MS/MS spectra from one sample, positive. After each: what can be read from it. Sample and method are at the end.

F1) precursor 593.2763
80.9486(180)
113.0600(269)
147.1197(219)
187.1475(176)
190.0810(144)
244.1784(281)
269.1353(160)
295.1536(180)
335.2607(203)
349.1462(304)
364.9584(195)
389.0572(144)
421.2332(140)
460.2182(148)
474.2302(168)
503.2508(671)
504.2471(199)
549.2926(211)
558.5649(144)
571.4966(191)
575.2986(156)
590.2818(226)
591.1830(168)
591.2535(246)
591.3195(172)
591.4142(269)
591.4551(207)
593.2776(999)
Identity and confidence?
Best ion formula, uncertain: C35H37N4O5+. A better scan would help confirm this. It comes off at 11.6 min.

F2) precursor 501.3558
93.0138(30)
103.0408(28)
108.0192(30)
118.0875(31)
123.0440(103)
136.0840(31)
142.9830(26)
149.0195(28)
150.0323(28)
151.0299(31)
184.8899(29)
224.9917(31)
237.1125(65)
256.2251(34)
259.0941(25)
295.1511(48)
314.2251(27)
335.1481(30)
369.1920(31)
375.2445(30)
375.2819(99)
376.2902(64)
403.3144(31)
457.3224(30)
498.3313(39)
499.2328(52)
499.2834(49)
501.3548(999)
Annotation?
Best ion formula, uncertain: C29H50NaO5+. Another ion of the same compound would help confirm this. It comes off at 11.6 min.

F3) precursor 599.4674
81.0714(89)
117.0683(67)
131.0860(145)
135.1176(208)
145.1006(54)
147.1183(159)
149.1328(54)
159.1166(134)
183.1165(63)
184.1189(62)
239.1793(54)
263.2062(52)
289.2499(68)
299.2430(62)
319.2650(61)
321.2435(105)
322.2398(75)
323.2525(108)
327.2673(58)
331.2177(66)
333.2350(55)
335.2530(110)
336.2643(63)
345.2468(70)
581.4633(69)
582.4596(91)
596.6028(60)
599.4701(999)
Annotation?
Best ion formula, uncertain: C38H63O5+. It comes off at 11.6 min.

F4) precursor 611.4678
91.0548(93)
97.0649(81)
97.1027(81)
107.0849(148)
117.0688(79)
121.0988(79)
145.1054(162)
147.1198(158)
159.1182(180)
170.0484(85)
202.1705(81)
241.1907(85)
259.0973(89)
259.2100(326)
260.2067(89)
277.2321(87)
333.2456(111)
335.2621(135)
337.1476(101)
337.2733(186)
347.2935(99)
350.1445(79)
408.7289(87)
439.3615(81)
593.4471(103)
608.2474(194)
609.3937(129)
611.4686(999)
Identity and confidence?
Ion formula C39H63O5+; adduct and structure open. It comes off at 11.6 min.

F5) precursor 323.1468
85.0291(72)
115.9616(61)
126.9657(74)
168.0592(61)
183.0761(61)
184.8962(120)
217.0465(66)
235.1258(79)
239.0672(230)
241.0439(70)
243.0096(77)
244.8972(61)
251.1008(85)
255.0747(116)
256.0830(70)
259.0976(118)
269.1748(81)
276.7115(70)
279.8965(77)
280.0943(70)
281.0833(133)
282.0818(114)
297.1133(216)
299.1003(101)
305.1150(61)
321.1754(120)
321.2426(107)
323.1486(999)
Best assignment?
Fragments with one fitting formula: 85.0291 C4H5O2+. No confident formula. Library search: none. It comes off at 11.6 min.

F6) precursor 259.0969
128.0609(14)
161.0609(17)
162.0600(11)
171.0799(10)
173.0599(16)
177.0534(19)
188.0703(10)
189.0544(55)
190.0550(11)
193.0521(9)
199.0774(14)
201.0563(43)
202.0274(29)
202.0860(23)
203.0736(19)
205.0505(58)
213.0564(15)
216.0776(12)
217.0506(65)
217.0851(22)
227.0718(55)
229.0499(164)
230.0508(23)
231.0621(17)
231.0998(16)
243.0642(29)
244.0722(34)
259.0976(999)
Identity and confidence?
Tentatively Xanthoxyletin, COc1c2c(cc3oc(=O)ccc13)OC(C)(C)C=C2 or a related isomer (C15H14O4, [M+H]+). A better scan would help confirm this. Estimated probability 0.54. It comes off at 11.7 min.
Candidates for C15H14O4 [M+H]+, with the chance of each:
- 4-methoxy-8,8-dimethylpyrano[2,3-f]chromen-2-one, COc1cc(=O)oc2c3c(ccc12)OC(C)(C)C=C3 13%
- Alloxanthoxyletin, COc1cc2oc(=O)ccc2c2c1C=CC(C)(C)O2 10%
- Xanthoxyletin, COc1c2c(cc3oc(=O)ccc13)OC(C)(C)C=C2 9%
- 5-Methoxyseselin, COc1cc2c(c3oc(=O)ccc13)C=CC(C)(C)O2 8%
- 5-methoxy-2,2-dimethylpyrano[3,2-h]chromen-9-one, COc1cc2ccc(=O)oc2c2c1C=CC(C)(C)O2 4%
- none of these 56%
Peak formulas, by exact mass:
- 171.0799 C12H11O+
- 173.0599 C11H9O2+
- 189.0544 C11H9O3+
- 205.0505 C11H9O4+
- 217.0506 C12H9O4+
- 217.0851 C13H13O3+
- 229.0499 C13H9O4+
- 243.0642 C14H11O4+
- 244.0722 C14H12O4+•
- 259.0976 C15H15O4+ (precursor)

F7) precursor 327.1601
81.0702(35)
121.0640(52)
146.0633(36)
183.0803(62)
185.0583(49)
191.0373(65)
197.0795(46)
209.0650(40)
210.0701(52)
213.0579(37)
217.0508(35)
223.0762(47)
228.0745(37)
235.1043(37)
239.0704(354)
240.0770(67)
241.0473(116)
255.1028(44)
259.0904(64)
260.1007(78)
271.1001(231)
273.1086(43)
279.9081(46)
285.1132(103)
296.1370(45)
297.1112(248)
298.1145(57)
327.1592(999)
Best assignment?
Ion C20H23O4+, likely [M+H]+ of C20H22O4; structure open. It comes off at 11.7 min.

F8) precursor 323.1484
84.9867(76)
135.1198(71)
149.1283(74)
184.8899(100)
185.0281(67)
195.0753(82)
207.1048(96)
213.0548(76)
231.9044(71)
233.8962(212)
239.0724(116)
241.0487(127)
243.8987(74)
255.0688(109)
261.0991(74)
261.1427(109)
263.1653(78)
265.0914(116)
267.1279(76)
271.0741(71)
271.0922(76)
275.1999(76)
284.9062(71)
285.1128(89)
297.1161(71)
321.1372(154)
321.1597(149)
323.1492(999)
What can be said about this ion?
Fragments with one fitting formula: 149.1283 C6H17N2O2+. No confident formula. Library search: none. It comes off at 11.7 min.

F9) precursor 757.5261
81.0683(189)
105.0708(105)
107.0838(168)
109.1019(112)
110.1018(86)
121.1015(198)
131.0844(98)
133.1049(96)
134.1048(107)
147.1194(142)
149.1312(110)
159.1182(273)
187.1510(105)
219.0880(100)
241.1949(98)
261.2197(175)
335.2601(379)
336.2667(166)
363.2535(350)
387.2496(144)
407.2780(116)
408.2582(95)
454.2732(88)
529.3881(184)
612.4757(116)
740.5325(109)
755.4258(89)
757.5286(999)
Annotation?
Best ion formula, uncertain: C45H73O9+. A better scan would help confirm this. It comes off at 11.7 min.

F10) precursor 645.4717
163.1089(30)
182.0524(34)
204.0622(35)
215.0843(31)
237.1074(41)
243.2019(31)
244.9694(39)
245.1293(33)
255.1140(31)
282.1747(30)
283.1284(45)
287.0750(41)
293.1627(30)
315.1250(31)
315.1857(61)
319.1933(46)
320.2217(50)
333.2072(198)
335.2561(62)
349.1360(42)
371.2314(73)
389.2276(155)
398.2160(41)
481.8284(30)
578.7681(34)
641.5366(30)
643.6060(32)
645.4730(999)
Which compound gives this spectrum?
Ion formula C37H66NaO7+; adduct and structure open. A better scan would help confirm this. It comes off at 11.8 min.

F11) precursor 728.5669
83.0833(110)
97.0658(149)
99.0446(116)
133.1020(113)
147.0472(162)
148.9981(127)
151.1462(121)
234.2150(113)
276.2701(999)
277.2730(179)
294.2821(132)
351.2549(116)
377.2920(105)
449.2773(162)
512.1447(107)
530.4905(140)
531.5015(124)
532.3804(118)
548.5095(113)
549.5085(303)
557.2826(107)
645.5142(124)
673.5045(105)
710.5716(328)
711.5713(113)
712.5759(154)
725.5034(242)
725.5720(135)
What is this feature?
Best ion formula, uncertain: C41H78NO9+. It comes off at 11.8 min.

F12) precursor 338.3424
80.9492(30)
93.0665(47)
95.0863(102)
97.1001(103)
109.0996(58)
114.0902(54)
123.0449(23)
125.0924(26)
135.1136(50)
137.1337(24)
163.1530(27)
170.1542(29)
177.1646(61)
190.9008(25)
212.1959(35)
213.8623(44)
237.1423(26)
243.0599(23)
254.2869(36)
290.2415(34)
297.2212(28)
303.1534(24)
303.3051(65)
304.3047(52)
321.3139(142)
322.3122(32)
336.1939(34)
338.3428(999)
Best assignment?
Likely the lipid FA 22:1 amide (C22H43NO, [M+H]+). It comes off at 11.8 min.

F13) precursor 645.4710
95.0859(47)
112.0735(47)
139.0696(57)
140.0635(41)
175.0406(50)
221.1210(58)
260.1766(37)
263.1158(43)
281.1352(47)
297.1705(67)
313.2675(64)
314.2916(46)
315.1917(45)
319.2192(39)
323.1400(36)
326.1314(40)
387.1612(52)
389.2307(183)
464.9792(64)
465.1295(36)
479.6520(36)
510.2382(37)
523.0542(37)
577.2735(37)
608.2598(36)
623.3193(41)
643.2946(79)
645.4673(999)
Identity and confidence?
Best ion formula, uncertain: C37H66NaO7+. A better scan would help confirm this. It comes off at 11.8 min.

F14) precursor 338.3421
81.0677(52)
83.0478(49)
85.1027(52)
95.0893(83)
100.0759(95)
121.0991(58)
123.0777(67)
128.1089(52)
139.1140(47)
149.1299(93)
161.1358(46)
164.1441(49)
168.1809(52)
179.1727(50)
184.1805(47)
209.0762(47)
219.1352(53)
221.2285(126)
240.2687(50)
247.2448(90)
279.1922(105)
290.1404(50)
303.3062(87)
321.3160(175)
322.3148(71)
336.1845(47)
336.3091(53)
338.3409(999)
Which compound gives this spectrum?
Best ion formula, uncertain: C22H44NO+. It comes off at 11.8 min.

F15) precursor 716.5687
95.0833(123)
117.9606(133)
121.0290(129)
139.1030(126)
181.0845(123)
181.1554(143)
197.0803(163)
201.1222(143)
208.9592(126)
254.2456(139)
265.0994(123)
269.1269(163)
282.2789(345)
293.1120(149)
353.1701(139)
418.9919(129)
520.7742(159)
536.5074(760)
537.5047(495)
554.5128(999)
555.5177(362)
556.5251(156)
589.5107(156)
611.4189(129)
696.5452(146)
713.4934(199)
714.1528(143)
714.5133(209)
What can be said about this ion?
Best ion formula, uncertain: C40H78NO9+. A better scan would help confirm this. It comes off at 11.8 min.

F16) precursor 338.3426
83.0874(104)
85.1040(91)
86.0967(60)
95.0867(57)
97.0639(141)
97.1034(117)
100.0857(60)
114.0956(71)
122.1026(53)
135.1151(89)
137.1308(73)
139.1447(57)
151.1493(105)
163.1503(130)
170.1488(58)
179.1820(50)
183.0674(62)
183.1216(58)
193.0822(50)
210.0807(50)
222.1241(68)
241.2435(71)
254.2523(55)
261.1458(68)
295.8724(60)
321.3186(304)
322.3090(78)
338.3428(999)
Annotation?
Best ion formula, uncertain: C22H44NO+. It comes off at 11.8 min.

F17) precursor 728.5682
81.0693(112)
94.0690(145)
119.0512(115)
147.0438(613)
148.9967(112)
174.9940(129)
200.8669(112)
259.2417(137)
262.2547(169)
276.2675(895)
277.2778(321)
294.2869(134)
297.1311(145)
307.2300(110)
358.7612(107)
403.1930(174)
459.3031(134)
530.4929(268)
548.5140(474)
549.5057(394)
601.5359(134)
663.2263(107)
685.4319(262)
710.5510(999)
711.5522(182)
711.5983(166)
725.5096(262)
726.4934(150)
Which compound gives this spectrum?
Ion C41H78NO9+, likely [M+H]+ of C41H77NO9; structure open. It comes off at 11.8 min.

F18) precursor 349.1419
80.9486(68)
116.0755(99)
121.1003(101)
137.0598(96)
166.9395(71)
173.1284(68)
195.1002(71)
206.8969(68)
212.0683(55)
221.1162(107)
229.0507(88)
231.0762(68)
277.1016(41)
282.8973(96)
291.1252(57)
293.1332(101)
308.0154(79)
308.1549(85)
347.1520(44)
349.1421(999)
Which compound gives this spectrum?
Ion formula C20H22NaO4+; adduct and structure open. Another ion of the same compound would help confirm this. It comes off at 11.8 min.

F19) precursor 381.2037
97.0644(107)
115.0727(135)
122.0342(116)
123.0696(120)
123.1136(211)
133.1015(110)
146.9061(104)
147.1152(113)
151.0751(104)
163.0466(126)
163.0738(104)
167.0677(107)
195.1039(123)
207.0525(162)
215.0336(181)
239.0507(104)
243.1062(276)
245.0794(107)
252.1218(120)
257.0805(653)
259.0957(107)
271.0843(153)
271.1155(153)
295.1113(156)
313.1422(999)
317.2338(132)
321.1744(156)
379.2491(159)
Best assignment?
Best ion formula, uncertain: C22H30NaO4+. It comes off at 11.8 min.

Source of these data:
Species: Citrus sinensis
Mass spectrometer: maXis 4G
Preparation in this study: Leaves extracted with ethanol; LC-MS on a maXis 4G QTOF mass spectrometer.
Study design: Leaf tissue of sweet orange trees from orchards was profiled by untargeted metabolomics. Trees include huanglongbing (greening) affected trees and survivor trees with modest decline.
Method: maXis 4G LC-MS
Extract: ethanol
Material: leaf
Project: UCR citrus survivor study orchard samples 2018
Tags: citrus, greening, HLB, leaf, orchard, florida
